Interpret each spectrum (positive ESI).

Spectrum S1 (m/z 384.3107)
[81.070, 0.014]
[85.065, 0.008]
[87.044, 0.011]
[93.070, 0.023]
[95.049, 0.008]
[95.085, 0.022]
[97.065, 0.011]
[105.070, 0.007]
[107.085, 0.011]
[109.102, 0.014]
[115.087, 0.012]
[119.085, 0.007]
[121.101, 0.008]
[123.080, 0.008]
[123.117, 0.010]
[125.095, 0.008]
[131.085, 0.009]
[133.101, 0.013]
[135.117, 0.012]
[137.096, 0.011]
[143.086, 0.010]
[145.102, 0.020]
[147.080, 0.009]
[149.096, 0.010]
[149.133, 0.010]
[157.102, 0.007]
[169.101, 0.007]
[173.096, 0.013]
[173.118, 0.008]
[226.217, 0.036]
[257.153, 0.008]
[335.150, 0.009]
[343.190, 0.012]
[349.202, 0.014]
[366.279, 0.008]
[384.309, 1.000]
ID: Small ions: 157.102 C12H13+, 149.133 C11H17+, 145.102 C11H13+, 143.086 C11H11+, 123.117 C9H15+, 121.101 C9H13+, 115.087 C5H11N2O+, 109.102 C8H13+, 107.085 C8H11+, 105.070 C8H9+, 93.070 C7H9+, 87.044 C4H7O2+, 81.070 C6H9+. Retention time: 527 s.

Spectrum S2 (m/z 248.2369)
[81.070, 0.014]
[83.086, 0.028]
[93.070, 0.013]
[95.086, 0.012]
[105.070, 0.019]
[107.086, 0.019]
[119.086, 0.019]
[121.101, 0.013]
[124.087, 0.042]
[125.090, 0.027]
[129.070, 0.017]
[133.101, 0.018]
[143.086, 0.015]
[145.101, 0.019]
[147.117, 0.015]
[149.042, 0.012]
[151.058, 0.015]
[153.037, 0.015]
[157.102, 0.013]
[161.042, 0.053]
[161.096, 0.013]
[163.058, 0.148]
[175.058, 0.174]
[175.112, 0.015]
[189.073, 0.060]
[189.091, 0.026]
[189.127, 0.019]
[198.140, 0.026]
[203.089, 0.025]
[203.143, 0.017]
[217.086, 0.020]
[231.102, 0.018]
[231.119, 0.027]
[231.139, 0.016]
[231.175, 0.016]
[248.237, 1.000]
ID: Small ions: 147.117 C11H15+, 119.086 C9H11+, 107.086 C8H11+, 105.070 C8H9+, 95.086 C7H11+, 93.070 C7H9+, 83.086 C6H11+, 81.070 C6H9+. Retention time: 530 s.

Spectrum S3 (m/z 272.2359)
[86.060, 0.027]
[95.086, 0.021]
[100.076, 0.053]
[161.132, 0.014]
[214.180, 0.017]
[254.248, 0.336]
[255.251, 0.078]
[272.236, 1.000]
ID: Small ions: 95.086 C7H11+. Retention time: 536 s.

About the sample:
Source given for the study: environmental samples
Acquired on: Q Exactive
Preparation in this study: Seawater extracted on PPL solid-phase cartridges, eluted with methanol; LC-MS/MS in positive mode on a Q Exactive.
Material: seawater dissolved organic matter
Extract: PPL solid-phase extraction
Method: positive mode
Dataset: Marine DOM Hawaii K-Bay Survey
